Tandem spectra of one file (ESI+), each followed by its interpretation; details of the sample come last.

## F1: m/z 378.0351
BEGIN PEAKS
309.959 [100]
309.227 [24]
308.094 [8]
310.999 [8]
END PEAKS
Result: Reads as inorganic or metal-containing ion. This scan alone may not settle the call. Estimated probability 0.78. Retention time: 464 s. Collision energy 35.

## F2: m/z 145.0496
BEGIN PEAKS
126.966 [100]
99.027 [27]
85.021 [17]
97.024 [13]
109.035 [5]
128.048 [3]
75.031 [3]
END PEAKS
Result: Ion formula probably C6H9O4+. This scan alone may not settle the call. Much of the strong signal is not assigned to this ion. Retention time: 465 s. Collision energy 35.

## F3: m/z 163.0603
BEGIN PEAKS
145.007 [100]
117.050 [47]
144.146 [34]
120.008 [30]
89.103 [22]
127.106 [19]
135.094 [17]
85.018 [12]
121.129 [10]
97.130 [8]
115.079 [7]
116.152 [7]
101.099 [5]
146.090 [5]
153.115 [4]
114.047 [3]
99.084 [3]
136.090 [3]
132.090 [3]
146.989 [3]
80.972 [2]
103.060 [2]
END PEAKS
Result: Ion formula probably C6H11O5+. This ion alone may not settle the call. Much of the strong signal is not assigned to this ion. Retention time: 468 s. Collision energy 35.

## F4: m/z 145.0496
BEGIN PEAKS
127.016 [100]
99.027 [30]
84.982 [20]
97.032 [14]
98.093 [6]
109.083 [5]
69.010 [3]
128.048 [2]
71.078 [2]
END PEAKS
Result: Ion formula probably C6H9O4+. This scan alone may not settle the call. Much of the strong signal is not assigned to this ion. Retention time: 463 s. Collision energy 35.

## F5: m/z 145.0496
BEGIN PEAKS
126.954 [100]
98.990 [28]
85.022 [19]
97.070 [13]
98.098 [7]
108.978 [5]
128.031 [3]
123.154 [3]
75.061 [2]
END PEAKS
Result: Ion formula probably C6H9O4+. This scan alone may not settle the call. Much of the strong signal is not assigned to this ion. Retention time: 457 s. Collision energy 35.

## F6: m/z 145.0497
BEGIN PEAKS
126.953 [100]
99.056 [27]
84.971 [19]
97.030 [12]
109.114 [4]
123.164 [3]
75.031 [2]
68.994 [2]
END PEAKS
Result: Ion formula probably C6H9O4+. This scan alone may not settle the call. Much of the strong signal is not assigned to this ion. Retention time: 468 s. Collision energy 35.

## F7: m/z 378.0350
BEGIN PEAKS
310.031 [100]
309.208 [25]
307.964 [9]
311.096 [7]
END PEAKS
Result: Reads as inorganic or metal-containing ion. This scan alone may not settle the call. Estimated probability 0.78. Retention time: 462 s. Collision energy 35.

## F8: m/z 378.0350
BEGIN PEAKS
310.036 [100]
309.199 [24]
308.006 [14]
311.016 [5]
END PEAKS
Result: Reads as inorganic or metal-containing ion. This scan alone may not settle the call. Estimated probability 0.78. Retention time: 466 s. Collision energy 35.

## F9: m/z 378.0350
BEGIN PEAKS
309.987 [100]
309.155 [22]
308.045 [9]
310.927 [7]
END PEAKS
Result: Reads as inorganic or metal-containing ion. Estimated probability 0.80. Retention time: 456 s. Collision energy 35.

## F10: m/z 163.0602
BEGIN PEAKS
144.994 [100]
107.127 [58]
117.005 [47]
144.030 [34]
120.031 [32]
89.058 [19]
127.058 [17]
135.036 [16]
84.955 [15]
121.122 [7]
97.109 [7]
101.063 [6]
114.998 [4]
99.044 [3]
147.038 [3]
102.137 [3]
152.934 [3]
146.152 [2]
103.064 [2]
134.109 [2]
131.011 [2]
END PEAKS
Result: Ion formula probably C6H11O5+. This ion alone may not settle the call. Much of the strong signal is not assigned to this ion. Retention time: 460 s. Collision energy 35.

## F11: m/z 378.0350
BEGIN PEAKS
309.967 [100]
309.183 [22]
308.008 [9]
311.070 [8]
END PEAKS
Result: Reads as inorganic or metal-containing ion. This scan alone may not settle the call. Estimated probability 0.78. Retention time: 460 s. Collision energy 35.

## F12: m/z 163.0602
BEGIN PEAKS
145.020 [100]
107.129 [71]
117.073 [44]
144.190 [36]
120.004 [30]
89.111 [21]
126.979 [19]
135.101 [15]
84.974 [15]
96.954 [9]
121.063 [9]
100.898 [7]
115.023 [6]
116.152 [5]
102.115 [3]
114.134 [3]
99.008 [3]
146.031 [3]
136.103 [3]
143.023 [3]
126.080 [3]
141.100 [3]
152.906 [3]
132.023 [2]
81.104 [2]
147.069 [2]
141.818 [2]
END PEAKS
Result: Ion formula probably C6H11O5+. This ion alone may not settle the call. Much of the strong signal is not assigned to this ion. Retention time: 466 s. Collision energy 35.

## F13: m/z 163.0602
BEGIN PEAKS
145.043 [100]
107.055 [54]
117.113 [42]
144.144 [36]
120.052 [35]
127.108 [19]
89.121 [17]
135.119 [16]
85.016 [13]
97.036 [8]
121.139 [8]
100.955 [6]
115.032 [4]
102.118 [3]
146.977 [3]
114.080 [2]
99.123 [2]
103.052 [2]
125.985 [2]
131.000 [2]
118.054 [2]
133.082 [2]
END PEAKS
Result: Composition C6H11O5+; not identified further. This ion alone may not settle the call. Much of the strong signal is not assigned to this ion. Retention time: 462 s. Collision energy 35.

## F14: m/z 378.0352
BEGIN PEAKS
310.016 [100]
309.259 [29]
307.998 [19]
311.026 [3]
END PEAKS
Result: Reads as inorganic or metal-containing ion. This scan alone may not settle the call. Estimated probability 0.78. Retention time: 469 s. Collision energy 35.

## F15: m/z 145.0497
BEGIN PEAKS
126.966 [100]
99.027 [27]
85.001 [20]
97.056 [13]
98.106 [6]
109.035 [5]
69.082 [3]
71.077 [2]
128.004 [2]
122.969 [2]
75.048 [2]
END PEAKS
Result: Ion formula probably C6H9O4+. Much of the strong signal is not assigned to this ion. Retention time: 470 s. Collision energy 35.

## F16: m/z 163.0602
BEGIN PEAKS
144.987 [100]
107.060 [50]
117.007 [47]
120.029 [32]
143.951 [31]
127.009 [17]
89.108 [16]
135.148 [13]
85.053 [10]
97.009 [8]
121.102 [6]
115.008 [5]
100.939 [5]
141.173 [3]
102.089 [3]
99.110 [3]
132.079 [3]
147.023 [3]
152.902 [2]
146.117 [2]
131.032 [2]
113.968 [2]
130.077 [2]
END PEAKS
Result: Ion formula probably C6H11O5+. This ion alone may not settle the call. Much of the strong signal is not assigned to this ion. Retention time: 458 s. Collision energy 35.

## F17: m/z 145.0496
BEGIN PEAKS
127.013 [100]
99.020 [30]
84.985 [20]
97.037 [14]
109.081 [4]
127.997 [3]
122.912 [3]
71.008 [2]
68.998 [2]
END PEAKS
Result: Ion formula probably C6H9O4+. This scan alone may not settle the call. Much of the strong signal is not assigned to this ion. Retention time: 461 s. Collision energy 35.

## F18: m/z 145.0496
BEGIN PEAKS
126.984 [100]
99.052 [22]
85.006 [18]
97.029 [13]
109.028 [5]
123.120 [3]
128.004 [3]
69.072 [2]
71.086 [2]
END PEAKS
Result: Ion formula probably C6H9O4+. This scan alone may not settle the call. Much of the strong signal is not assigned to this ion. Retention time: 459 s. Collision energy 35.

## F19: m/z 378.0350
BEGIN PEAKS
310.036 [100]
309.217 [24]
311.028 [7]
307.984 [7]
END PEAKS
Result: Reads as inorganic or metal-containing ion. This scan alone may not settle the call. Estimated probability 0.78. Retention time: 458 s. Collision energy 35.

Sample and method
Listed for the study as a whole: Jatropha curcas, blank sample
Mass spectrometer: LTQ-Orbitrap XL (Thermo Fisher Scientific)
This injection: tissue: fruit; dev stage: stage 3; isolate: KDRI2022_SE15_JC0003; organism: Jatropha curcas
Project: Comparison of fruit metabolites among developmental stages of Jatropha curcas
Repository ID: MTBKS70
